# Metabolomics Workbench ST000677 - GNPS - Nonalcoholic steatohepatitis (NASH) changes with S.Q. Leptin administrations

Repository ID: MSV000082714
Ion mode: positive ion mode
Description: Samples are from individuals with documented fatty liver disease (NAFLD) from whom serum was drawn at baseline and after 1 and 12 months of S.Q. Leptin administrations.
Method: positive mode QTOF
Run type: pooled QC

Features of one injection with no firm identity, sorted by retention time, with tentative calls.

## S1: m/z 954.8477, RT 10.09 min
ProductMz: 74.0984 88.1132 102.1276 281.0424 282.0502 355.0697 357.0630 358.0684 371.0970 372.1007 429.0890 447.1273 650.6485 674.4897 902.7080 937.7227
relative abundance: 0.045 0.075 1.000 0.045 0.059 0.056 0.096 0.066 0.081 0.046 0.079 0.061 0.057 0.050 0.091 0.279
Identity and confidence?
Tentative composition C61H112NO6+. A better scan would help confirm this.

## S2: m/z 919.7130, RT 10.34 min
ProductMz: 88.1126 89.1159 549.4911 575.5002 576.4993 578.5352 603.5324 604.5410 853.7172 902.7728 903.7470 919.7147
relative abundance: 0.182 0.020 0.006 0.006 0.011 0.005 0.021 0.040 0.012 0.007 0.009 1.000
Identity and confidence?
Tentative composition C57H100KO6+. Another ion of the same compound would help confirm this.

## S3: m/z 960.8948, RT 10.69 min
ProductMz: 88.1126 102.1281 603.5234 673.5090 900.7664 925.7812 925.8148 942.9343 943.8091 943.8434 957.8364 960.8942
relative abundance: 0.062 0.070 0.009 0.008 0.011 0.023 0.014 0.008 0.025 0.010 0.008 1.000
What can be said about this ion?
Fragments with one fitting formula: 102.1281 C6H16N+, 88.1126 C5H14N+.

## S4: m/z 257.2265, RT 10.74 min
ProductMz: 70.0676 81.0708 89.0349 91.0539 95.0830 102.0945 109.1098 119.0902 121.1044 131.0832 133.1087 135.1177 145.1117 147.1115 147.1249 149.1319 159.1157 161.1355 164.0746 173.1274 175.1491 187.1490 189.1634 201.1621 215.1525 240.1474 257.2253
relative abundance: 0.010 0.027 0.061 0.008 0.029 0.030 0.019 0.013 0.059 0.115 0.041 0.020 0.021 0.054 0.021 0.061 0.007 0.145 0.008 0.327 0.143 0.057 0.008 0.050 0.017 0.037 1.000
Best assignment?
Tentative composition C19H29+. The call may need more than this one scan.

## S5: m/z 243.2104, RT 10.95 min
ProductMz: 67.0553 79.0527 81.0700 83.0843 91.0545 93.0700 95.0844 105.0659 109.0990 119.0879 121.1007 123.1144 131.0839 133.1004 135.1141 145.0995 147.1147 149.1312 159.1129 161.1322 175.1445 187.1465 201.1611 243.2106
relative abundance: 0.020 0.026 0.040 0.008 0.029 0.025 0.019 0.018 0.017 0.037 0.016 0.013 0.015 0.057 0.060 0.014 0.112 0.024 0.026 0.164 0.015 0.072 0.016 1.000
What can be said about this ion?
The ion is C18H27+. A better scan would help confirm this.

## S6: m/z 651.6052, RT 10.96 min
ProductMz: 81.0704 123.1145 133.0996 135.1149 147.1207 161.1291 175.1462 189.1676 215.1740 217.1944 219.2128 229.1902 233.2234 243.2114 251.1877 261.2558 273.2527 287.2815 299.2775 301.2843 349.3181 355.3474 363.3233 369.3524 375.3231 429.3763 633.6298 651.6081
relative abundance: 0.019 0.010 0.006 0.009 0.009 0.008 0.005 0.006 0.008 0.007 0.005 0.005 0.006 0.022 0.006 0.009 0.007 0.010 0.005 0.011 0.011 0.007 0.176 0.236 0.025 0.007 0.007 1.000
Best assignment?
Candidate ion formulas, none certain: C45H79O2+ (47% of fragment height). Fragments with one fitting formula: 81.0704 C6H9+.

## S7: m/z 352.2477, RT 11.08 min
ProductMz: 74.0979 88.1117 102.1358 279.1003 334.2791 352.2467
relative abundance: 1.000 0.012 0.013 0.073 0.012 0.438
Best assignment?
The ion is C20H34NO4+. A better scan would help confirm this.

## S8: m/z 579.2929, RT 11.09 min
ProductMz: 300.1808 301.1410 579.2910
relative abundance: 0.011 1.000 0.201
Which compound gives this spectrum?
Tentative composition C32H44NaO8+.
Peak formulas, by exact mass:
- m/z 579.2910 precursor
- m/z 301.1410 C16H22NaO4+

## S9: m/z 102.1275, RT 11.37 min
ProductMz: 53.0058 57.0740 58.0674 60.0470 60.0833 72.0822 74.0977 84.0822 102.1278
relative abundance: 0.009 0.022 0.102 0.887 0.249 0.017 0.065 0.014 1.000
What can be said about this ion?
Tentative composition C6H16N+. Much of the strong signal is not assigned to this ion.

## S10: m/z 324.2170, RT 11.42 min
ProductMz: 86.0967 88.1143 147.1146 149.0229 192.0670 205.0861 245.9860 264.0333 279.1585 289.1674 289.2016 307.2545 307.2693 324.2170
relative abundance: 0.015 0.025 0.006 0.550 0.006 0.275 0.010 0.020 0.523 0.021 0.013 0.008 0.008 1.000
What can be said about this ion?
Tentative composition C18H30NO4+. The call may need more than this one scan.
Peak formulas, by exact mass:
- m/z 324.2170 precursor
- m/z 279.1585 C16H23O4+
- m/z 149.0229 C8H5O3+
Candidates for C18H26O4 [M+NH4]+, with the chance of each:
- Dipentyl phthalate, CCCCCOC(=O)c1ccccc1C(=O)OCCCCC (0.28)
- none of these (0.72)

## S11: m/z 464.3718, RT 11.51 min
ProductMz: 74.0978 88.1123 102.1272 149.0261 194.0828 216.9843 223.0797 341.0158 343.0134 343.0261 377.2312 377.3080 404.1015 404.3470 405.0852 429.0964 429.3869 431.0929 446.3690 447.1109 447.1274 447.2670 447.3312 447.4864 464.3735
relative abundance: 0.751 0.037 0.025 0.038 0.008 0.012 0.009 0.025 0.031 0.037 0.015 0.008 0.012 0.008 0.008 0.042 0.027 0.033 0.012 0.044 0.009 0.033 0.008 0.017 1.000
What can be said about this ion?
Tentative composition C28H50NO4+. A better scan would help confirm this.

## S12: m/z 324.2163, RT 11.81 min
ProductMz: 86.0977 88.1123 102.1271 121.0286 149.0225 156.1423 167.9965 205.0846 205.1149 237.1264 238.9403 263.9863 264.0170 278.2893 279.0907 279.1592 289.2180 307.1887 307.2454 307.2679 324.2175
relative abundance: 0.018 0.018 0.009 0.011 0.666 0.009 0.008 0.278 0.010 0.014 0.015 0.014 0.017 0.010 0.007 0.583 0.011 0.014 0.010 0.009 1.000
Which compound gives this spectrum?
Tentative composition C18H30NO4+. The call may need more than this one scan.
Peak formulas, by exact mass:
- m/z 324.2175 precursor
- m/z 279.1592 C16H23O4+
- m/z 149.0225 C8H5O3+
Candidates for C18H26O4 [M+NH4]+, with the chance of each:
- Dipentyl phthalate, CCCCCOC(=O)c1ccccc1C(=O)OCCCCC (0.21)
- none of these (0.79)

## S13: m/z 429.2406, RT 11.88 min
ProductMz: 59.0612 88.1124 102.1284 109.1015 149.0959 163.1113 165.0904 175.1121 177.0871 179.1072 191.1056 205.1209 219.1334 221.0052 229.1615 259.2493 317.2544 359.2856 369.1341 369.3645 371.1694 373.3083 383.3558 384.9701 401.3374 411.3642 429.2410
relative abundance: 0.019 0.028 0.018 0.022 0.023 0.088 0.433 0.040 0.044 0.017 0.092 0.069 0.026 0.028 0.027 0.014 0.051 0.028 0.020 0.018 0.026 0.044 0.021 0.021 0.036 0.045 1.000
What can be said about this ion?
Fragments with one fitting formula: 149.0959 C10H13O+, 109.1015 C8H13+, 88.1124 C5H14N+.

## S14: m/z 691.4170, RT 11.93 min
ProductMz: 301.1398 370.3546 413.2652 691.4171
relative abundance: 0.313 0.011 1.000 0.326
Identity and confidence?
Tentative composition C40H60NaO8+.
Peak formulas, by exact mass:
- m/z 691.4171 precursor
- m/z 413.2652 C24H38NaO4+
- m/z 301.1398 C16H22NaO4+

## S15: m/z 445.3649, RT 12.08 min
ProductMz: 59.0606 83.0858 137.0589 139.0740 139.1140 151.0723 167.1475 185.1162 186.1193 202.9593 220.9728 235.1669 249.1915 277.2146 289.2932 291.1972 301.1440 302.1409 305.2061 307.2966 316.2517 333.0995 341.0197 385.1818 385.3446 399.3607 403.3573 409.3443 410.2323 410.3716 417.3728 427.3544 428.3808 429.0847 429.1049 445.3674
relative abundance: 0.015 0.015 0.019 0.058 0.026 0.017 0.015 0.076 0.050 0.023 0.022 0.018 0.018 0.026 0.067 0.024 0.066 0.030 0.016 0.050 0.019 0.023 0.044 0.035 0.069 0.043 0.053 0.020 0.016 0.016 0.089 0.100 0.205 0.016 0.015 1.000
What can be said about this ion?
Neutral losses: H2O to 427.3544, C2H4O2 to 385.3446. Fragments with one fitting formula: 83.0858 C6H11+, 59.0606 C2H7N2+.
